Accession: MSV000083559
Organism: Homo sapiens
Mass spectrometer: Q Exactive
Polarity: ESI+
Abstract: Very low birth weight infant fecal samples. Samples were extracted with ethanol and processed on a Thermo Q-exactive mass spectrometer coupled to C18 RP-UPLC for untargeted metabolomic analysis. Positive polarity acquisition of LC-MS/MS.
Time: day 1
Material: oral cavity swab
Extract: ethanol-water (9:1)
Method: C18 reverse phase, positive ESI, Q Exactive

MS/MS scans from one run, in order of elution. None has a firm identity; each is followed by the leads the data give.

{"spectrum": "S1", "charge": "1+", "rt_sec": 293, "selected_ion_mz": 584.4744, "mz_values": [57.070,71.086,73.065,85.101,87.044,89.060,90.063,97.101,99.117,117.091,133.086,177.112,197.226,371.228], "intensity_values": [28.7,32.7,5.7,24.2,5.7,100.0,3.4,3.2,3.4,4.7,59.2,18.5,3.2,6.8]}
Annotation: [M+NH4]+ of C30H62O9; a weak lead is CCCCCCCCCCCCCCOCCOCCOCCOCCOCCOCCOCCOCCO or something close to it. Confidence 0.51.
Peak assignments: 57.070: C4H9+ | 71.086: C5H11+ | 73.065: C4H9O+ | 85.101: C6H13+ | 87.044: C4H7O2+ | 89.060: C4H9O2+ | 117.091: C6H13O2+ | 133.086: C6H13O3+ | 177.112: C8H17O4+ | 371.228: C16H35O9+
Chance of each structure for C30H62O9 [M+NH4]+: CCCCCCCCCCCCCCOCCOCCOCCOCCOCCOCCOCCOCCO 0.51 | not listed 0.49

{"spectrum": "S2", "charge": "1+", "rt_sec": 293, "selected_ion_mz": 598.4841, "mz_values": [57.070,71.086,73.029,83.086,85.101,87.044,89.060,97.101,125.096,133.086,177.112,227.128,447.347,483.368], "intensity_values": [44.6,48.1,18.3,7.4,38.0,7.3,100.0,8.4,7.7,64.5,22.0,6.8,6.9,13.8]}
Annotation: Ion formula probably C31H68NO9+. This scan alone may not settle the call. Confidence 0.66.
Peak assignments: 57.070: C4H9+ | 71.086: C5H11+ | 73.029: C3H5O2+ | 83.086: C6H11+ | 85.101: C6H13+ | 87.044: C4H7O2+ | 97.101: C7H13+ | 227.128: C12H19O4+
Chance of each structure for C31H64O9 [M+NH4]+: CCCCCCCCCCCCCCCOCCOCCOCCOCCOCCOCCOCCOCCO 0.30 | not listed 0.70

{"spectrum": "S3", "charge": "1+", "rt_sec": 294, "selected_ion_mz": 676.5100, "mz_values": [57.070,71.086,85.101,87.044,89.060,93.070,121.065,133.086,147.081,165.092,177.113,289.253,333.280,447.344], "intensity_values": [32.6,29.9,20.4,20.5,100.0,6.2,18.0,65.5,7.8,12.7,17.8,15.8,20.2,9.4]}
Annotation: Small ions: 93.070 C7H9+, 89.060 C4H9O2+, 87.044 C4H7O2+, 85.101 C6H13+, 71.086 C5H11+, 57.070 C4H9+.

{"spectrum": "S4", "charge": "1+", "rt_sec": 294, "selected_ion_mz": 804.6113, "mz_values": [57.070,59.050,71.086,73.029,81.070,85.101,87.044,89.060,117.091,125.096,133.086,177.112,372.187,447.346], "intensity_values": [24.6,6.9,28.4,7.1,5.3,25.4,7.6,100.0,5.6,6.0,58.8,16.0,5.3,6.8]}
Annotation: [M+NH4]+ of C40H82O14; a weak lead is CCCCCCCCCCCCCCOCCOCCOCCOCCOCCOCCOCCOCCOCCOCCOCCOCCOCCO or something close to it. Confidence 0.51.
Peak assignments: 57.070: C4H9+ | 59.050: C3H7O+ | 71.086: C5H11+ | 73.029: C3H5O2+ | 81.070: C6H9+ | 85.101: C6H13+ | 87.044: C4H7O2+ | 89.060: C4H9O2+ | 117.091: C6H13O2+ | 133.086: C6H13O3+ | 177.112: C8H17O4+ | 372.187: C14H30NO10+
Chance of each structure for C40H82O14 [M+NH4]+: CCCCCCCCCCCCCCOCCOCCOCCOCCOCCOCCOCCOCCOCCOCCOCCOCCOCCO 0.37 | not listed 0.63

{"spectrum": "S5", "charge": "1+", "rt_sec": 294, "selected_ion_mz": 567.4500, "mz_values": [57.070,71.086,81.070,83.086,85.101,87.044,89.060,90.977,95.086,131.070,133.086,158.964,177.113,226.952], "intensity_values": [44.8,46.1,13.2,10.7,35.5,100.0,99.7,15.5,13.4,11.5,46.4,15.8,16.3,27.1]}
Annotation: Small ions: 95.086 C7H11+, 89.060 C4H9O2+, 87.044 C4H7O2+, 85.101 C6H13+, 83.086 C6H11+, 81.070 C6H9+, 71.086 C5H11+, 57.070 C4H9+.

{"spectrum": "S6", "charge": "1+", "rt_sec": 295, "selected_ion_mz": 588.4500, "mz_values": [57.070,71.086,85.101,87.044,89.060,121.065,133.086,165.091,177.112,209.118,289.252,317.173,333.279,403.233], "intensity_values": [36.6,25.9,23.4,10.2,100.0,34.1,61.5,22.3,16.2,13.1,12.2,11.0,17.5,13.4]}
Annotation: [M+NH4]+ of C32H58O8; a weak lead is CCCCCCCCCCCCc1ccc(OCCOCCOCCOCCOCCOCCOCCO)cc1 or something close to it. Confidence 0.52.
Peak assignments: 57.070: C4H9+ | 71.086: C5H11+ | 85.101: C6H13+ | 87.044: C4H7O2+ | 121.065: C8H9O+ | 165.091: C10H13O2+ | 209.118: C12H17O3+ | 289.252: C20H33O+ | 317.173: C19H25O4+ | 403.233: C20H35O8+ (C12H27N lost)
Chance of each structure for C32H58O8 [M+NH4]+: CCCCCCCCCCCCc1ccc(OCCOCCOCCOCCOCCOCCOCCO)cc1 0.09 | CCCCCCCCCCC(C)c1ccc(OCCOCCOCCOCCOCCOCCOCCO)cc1 (in silico) 0.03 | not listed 0.88

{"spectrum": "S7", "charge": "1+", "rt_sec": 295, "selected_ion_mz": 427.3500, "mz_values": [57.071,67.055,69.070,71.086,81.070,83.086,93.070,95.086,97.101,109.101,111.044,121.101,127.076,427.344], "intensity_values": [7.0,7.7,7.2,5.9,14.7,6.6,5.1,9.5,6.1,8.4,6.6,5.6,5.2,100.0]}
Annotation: Small ions: 121.101 C9H13+, 109.101 C8H13+, 97.101 C7H13+, 95.086 C7H11+, 93.070 C7H9+, 83.086 C6H11+, 81.070 C6H9+, 71.086 C5H11+, 69.070 C5H9+, 67.055 C5H7+, 57.071 C4H9+. Formula candidates: C24H47N2O4+ 0.25.

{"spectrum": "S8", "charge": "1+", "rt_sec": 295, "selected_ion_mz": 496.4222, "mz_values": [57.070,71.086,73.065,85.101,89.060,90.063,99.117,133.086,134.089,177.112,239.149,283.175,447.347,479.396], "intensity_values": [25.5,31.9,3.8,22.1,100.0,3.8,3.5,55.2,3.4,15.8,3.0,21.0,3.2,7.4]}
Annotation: [M+NH4]+ of C26H54O7; a weak lead is 3,6,9,12,15,18-Hexaoxadotriacontan-1-ol, CCCCCCCCCCCCCCOCCOCCOCCOCCOCCOCCO or something close to it. Confidence 0.58.
Peak assignments: 57.070: C4H9+ | 71.086: C5H11+ | 85.101: C6H13+ | 283.175: C12H27O7+ | 479.396: C26H55O7+ (NH3 lost)
Chance of each structure for C26H54O7 [M+NH4]+: 3,6,9,12,15,18-Hexaoxadotriacontan-1-ol, CCCCCCCCCCCCCCOCCOCCOCCOCCOCCOCCO 0.58 | not listed 0.42

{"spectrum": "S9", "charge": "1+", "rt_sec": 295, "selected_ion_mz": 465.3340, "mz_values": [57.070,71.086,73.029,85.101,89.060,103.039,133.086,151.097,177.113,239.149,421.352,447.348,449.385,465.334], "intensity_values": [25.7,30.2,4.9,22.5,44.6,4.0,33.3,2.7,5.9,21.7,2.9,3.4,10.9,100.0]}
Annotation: Small ions: 103.039 C4H7O3+, 89.060 C4H9O2+, 85.101 C6H13+, 73.029 C3H5O2+, 71.086 C5H11+, 57.070 C4H9+. Formula candidates: C24H50O6P+ 0.22.

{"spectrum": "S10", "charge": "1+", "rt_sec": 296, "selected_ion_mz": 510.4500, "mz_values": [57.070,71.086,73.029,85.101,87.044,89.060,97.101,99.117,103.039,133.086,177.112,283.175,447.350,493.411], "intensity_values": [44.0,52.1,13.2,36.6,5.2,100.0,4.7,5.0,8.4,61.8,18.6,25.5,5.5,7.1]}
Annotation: Small ions: 103.039 C4H7O3+, 99.117 C7H15+, 89.060 C4H9O2+, 87.044 C4H7O2+, 85.101 C6H13+, 73.029 C3H5O2+, 71.086 C5H11+, 57.070 C4H9+.

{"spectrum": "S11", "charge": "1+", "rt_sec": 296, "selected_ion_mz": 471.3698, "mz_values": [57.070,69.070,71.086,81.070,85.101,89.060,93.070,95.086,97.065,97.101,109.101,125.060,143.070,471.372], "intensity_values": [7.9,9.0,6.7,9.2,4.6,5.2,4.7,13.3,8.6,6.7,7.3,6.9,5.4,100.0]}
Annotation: Ion formula probably C27H51O6+. This ion alone may not settle the call. Confidence 0.66.
Peak assignments: 57.070: C4H9+ | 69.070: C5H9+ | 71.086: C5H11+ | 81.070: C6H9+ | 85.101: C6H13+ | 93.070: C7H9+ | 95.086: C7H11+ | 97.065: C6H9O+ | 97.101: C7H13+ | 109.101: C8H13+ | 125.060: C7H9O2+ | 143.070: C7H11O3+ | 471.372: C27H51O6+ precursor

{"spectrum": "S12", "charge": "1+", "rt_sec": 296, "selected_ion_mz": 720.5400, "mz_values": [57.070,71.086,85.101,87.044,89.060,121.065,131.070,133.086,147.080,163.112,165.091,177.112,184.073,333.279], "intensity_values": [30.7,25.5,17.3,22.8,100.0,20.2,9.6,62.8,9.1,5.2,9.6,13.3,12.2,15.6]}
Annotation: Small ions: 89.060 C4H9O2+, 87.044 C4H7O2+, 85.101 C6H13+, 71.086 C5H11+, 57.070 C4H9+.

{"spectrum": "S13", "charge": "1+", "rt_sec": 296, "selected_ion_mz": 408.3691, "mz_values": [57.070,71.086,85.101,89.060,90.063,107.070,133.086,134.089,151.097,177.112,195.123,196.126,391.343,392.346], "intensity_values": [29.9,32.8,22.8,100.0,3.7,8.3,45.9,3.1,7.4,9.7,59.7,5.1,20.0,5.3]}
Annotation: [M+NH4]+ of C22H46O5; a weak lead is 2-[2-[2-(2-tetradecoxyethoxy)ethoxy]ethoxy]ethanol, CCCCCCCCCCCCCCOCCOCCOCCOCCO or something close to it. Confidence 0.69.
Peak assignments: 57.070: C4H9+ | 71.086: C5H11+ | 85.101: C6H13+ | 107.070: C4H11O3+ | 151.097: C6H15O4+ | 195.123: C8H19O5+ | 391.343: C22H47O5+ (NH3 lost)
Chance of each structure for C22H46O5 [M+NH4]+: 2-[2-[2-(2-tetradecoxyethoxy)ethoxy]ethoxy]ethanol, CCCCCCCCCCCCCCOCCOCCOCCOCCO 0.69 | not listed 0.31

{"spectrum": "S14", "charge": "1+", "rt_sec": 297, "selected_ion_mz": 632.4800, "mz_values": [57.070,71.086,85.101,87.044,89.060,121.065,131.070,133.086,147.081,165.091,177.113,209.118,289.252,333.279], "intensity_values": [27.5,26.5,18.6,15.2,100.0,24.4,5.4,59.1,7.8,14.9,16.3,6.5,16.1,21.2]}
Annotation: Small ions: 89.060 C4H9O2+, 87.044 C4H7O2+, 85.101 C6H13+, 71.086 C5H11+, 57.070 C4H9+.

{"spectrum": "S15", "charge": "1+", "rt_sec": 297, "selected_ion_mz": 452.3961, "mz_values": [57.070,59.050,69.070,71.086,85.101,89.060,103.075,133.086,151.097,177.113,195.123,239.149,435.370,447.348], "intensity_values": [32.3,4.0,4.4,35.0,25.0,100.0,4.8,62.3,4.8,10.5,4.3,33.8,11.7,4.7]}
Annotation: Ion C24H54NO6+, likely [M+NH4]+ of C24H50O6; structure open. This scan alone may not settle the call. Confidence 0.91.
Peak assignments: 57.070: C4H9+ | 59.050: C3H7O+ | 69.070: C5H9+ | 71.086: C5H11+ | 85.101: C6H13+ | 103.075: C5H11O2+ | 151.097: C6H15O4+ | 195.123: C8H19O5+ | 239.149: C10H23O6+ | 435.370: C24H51O6+ (NH3 lost)
Chance of each structure for C24H50O6 [M+NH4]+: CCCCCCCCCCCCCCOCCOCCOCCOCCOCCO 0.49 | not listed 0.51
